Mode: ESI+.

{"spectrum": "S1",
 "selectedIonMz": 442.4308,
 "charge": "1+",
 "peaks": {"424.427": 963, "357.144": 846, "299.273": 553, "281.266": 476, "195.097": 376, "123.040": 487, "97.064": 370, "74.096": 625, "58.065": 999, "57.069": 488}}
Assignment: By mass alone: 74.096 C4H12N+, 58.065 C3H8N+, 57.069 C4H9+. Formula: undetermined. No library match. Retention time: 1004 s.

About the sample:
Study organism: Homo sapiens
Acquired on: 6545 Q-TOF LC/MS
Data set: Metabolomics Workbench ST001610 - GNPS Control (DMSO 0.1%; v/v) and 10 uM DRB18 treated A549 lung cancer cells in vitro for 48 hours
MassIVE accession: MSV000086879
